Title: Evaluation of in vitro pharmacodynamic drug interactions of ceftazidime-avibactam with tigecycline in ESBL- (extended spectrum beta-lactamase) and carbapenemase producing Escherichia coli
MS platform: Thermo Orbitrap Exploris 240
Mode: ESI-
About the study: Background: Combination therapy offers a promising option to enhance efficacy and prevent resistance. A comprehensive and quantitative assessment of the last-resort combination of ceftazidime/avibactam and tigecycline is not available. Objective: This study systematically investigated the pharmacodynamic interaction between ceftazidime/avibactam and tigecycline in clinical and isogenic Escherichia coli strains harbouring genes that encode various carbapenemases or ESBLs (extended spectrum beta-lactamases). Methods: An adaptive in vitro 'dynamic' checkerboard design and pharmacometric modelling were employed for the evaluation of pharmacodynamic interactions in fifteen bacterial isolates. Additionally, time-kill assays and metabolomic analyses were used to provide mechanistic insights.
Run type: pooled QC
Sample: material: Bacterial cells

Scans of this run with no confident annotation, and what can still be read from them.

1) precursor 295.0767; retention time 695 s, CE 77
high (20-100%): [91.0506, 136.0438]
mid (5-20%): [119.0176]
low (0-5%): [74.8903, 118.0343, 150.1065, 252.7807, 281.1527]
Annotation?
Candidate ion formulas, none certain: C13H15N2O4S-, score 0.16.

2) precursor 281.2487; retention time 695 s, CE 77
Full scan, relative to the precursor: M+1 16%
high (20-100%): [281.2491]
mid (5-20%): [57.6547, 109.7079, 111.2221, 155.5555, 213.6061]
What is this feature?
Composition C18H33O2-; not identified further. This scan alone may not settle the call.

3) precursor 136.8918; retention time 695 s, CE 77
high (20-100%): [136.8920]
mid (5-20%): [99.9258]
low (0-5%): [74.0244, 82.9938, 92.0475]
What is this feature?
Likely inorganic or metal-containing ion. This scan alone may not settle the call.

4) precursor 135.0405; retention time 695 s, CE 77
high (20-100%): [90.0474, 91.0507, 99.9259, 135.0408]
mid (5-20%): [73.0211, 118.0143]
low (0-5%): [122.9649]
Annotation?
Neutral losses: CO2 to 91.0507. The spectrum may be mixed.

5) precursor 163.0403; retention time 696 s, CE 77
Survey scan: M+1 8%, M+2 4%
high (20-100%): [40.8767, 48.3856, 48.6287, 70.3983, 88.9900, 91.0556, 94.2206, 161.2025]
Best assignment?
C9H7O3-; most likely C9H8O3 as [M-H]-. No structure assigned. Some main peaks are unassigned, so the spectrum may be mixed.

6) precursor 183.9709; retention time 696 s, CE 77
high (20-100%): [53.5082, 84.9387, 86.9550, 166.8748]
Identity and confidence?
Likely inorganic or metal-containing ion. This scan alone may not settle the call.

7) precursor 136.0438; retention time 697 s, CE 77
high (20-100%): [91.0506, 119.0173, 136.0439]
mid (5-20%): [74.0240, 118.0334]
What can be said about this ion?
Best ion formula, uncertain: C4H10NO2S-.

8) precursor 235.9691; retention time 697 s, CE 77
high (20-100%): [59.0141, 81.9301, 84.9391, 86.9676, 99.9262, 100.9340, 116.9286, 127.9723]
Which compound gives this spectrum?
Likely inorganic or metal-containing ion.

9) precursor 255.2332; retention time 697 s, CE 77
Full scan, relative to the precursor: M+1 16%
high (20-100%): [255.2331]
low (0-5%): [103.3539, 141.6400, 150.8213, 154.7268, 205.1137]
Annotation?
Composition C16H31O2-; not identified further. This scan alone may not settle the call.

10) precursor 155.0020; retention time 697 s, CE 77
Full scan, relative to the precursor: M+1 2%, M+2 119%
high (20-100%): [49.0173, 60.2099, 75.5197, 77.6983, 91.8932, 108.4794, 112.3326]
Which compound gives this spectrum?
Best ion formula, uncertain: C3H7O5S-. This scan alone may not settle the call. Some main peaks are unassigned, so the spectrum may be mixed.

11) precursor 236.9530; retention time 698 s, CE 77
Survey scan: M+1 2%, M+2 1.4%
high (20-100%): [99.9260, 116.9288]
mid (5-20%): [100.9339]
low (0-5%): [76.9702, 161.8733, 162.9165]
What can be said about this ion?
Likely inorganic or metal-containing ion. This scan alone may not settle the call.

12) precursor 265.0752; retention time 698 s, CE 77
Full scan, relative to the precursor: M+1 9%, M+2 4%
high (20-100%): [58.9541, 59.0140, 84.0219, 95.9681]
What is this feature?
Best ion formula, uncertain: C10H17O6S-. This scan alone may not settle the call.
Fragment ions: 95.9681 = C4OS-•; 59.0140 = C2H3O2-

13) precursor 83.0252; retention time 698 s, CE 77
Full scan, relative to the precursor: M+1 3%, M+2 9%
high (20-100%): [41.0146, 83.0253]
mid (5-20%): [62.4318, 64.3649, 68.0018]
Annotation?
C3H3N2O-; most likely C3H4N2O as [M-H]-. No structure assigned.
Chance of each structure for C3H4N2O [M-H]-: N-cyanoacetamide, CC(=O)NC#N (0.39); none of these (0.61)
Fragment ions: 83.0253 = C3H3N2O- precursor; 68.0018 = C2N2O-•

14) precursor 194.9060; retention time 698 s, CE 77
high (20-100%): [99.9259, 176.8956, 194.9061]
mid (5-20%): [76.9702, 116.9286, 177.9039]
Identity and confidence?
Likely inorganic or metal-containing ion.

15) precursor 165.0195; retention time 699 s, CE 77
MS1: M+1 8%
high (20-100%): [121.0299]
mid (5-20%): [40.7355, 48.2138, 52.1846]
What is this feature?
C8H5O4-; most likely C8H6O4 as [M-H]-. No structure assigned. This scan alone may not settle the call.
Fragment ions: 121.0299 = C7H5O2-

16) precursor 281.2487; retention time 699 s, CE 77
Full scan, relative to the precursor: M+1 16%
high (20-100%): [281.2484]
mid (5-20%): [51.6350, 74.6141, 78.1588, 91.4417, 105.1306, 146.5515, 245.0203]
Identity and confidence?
Composition C18H33O2-; not identified further. This scan alone may not settle the call.

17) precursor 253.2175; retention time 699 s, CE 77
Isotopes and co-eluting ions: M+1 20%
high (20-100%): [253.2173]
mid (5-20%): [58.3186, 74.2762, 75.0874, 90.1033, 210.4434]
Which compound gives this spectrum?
Composition C16H29O2-; not identified further. This scan alone may not settle the call.

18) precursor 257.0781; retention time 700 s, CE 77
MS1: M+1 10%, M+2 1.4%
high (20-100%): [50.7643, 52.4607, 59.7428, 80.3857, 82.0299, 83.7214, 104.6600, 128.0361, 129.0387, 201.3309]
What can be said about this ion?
Best ion formula, uncertain: C10H13N2O6-. Some main peaks are unassigned, so the spectrum may be mixed.

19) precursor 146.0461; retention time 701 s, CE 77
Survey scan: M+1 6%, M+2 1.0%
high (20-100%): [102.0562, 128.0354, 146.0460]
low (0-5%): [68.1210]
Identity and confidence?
Best structure, with high confidence: glutamic acid, NC(CCC(=O)O)C(=O)O (C5H9NO4, [M-H]-).
Chance of each structure for C5H9NO4 [M-H]-: glutamic acid, NC(CCC(=O)O)C(=O)O (0.96); none of these (0.04)
Fragment ions: 146.0460 = C5H8NO4- precursor; 128.0354 = C5H6NO3-; 102.0562 = C4H8NO2-

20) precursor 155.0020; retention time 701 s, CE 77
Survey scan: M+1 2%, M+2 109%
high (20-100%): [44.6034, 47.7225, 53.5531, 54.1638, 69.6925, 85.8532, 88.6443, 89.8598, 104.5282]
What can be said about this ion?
Best ion formula, uncertain: C3H7O5S-. This scan alone may not settle the call. Some main peaks are unassigned, so the spectrum may be mixed.

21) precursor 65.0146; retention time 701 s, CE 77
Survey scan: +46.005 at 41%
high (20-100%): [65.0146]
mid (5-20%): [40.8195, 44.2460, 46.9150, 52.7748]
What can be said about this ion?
Composition C3HN2-; not identified further. Another ion of the same compound would help confirm this.

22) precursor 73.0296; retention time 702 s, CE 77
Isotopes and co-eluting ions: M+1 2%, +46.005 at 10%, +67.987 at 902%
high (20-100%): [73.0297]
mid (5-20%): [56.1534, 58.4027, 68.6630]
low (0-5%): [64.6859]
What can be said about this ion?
Composition C3H5O2-; not identified further. This scan alone may not settle the call.
